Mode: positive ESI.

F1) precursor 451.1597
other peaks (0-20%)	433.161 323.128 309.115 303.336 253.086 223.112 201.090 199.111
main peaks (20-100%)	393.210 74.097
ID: Small ions: 74.097 C4H12N+. Observed at 3.2 min.

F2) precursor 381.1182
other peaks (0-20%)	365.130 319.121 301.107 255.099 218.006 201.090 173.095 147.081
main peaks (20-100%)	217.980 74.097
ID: Composition C18H21O9+; not identified further. A better scan would help confirm this. Much of the strong signal is not assigned to this ion. Observed at 2.5 min.

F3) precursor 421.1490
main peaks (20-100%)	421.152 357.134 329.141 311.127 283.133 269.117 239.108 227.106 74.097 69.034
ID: Likely formula C21H24O9 ([M+H]+, ion C21H25O9+). Estimated probability 0.74. Observed at 3.7 min.
Peak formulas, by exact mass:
  69.034 = C4H5O+
  227.106 = C15H15O2+
  239.108 = C16H15O2+
  269.117 = C17H17O3+
  283.133 = C18H19O3+
  357.134 = C20H21O6+ loss of CH2O2 + H2O
  421.152 = precursor

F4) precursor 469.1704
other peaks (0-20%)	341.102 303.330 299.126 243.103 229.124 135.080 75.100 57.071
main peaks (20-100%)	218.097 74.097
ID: Small ions: 135.080 C9H11O+, 74.097 C4H12N+. Observed at 3.9 min.

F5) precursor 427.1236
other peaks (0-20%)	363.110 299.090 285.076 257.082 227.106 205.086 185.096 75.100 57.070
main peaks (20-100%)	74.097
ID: Small ions: 74.097 C4H12N+, 57.070 C4H9+. Observed at 2.7 min.

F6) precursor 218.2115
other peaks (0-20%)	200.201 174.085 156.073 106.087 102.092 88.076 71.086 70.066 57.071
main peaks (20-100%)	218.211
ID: [M+H]+ of C12H27NO2; best candidate, uncertain: 2-[2-hydroxyethyl(octyl)amino]ethanol, CCCCCCCCN(CCO)CCO. Estimated probability 0.59. Observed at 4.0 min.
Peak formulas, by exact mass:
  57.071 = C4H9+
  70.066 = C4H8N+
  71.086 = C5H11+
  88.076 = C4H10NO+
  102.092 = C5H12NO+
  106.087 = C4H12NO2+
  200.201 = C12H26NO+ loss of H2O
  218.211 = precursor
Structure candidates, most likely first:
  2-[2-hydroxyethyl(octyl)amino]ethanol, CCCCCCCCN(CCO)CCO as [M+H]+ (0.59)
  Dodecanoic acid, CCCCCCCCCCCC(=O)O as [M+NH4]+ (0.07)
  none of these (0.34)

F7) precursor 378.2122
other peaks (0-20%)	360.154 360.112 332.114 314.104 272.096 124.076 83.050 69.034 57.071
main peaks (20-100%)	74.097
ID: Small ions: 124.076 C7H10NO+, 74.097 C4H12N+. Formula candidates: C17H32NO8+ (50% of fragment height). Observed at 2.6 min.

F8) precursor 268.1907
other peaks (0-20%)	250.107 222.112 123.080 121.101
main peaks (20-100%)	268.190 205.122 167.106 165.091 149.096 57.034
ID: Likely formula C15H22O3 ([M+NH4]+, ion C15H26NO3+). Estimated probability 0.81. Observed at 3.2 min.
Peak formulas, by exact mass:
  57.034 = C3H5O+
  121.101 = C9H13+
  123.080 = C8H11O+
  149.096 = C10H13O+
  165.091 = C10H13O2+
  268.190 = precursor

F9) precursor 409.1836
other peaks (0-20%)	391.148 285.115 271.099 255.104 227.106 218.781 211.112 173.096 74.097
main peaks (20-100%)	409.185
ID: Small ions: 74.097 C4H12N+. Observed at 2.8 min.

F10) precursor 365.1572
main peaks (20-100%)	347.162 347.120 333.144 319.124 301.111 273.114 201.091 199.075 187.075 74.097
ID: Likely calcium adduct ion: CaC17H29N2O2S+. Estimated probability 0.62. Observed at 2.5 min.

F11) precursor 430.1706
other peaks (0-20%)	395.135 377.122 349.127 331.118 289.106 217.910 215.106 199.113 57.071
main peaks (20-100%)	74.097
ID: Best ion formula, uncertain: C19H28NO10+. Estimated probability 0.50. Observed at 3.3 min.
Peak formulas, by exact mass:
  57.071 = C4H9+
  331.118 = C18H19O6+ loss of CH9NO4

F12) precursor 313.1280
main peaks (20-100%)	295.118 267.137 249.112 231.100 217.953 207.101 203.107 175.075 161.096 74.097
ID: Composition C15H21O7+; not identified further. Another ion of the same compound would help confirm this. Estimated probability 0.92. Observed at 3.7 min.
Peak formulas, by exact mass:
  175.075 = C11H11O2+
  203.107 = C13H15O2+
  295.118 = C15H19O6+ loss of H2O

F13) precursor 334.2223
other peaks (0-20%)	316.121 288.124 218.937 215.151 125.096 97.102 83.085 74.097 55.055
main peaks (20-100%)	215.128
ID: Small ions: 125.096 C8H13O+, 97.102 C7H13+, 74.097 C4H12N+. Formula candidates: C16H32NO6+ (31% of fragment height). Observed at 3.0 min.

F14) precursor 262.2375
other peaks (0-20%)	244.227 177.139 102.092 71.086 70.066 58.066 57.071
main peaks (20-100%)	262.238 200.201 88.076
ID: Likely 2-[2-(2-hydroxyethoxy)ethyl-octylamino]ethanol, CCCCCCCCN(CCO)CCOCCO (C14H31NO3, [M+H]+). Estimated probability 0.70. Observed at 4.2 min.
Peak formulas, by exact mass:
  57.071 = C4H9+ from *CCCC
  58.066 = C3H8N+
  70.066 = C4H8N+
  71.086 = C5H11+ from *CCCCC
  88.076 = C4H10NO+
  102.092 = C5H12NO+
  200.201 = C12H26NO+ from *CCN(CCO)CCCCCCCC
  244.227 = C14H30NO2+ loss of H2O
  262.238 = precursor
Structure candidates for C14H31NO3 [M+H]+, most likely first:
  2-[2-(2-hydroxyethoxy)ethyl-octylamino]ethanol, CCCCCCCCN(CCO)CCOCCO (0.70)
  none of these (0.30)

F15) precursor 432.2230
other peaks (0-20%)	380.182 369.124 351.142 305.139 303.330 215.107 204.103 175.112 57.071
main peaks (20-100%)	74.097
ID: Small ions: 74.097 C4H12N+. Formula candidates: C20H34NO9+ (58% of fragment height). Observed at 3.9 min.

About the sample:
Source given for the study: environmental samples
Acquired on: Q Exactive
Method: LC-MS/MS positive mode, Q Exactive
Setting: CTD cast seawater
Material: seawater dissolved organic matter (PPL extract)
Study: LC-MS/MS based (pos mode) non-targeted Metabolomics from PPL solid-extracted DOM from EXPORTS ReRun
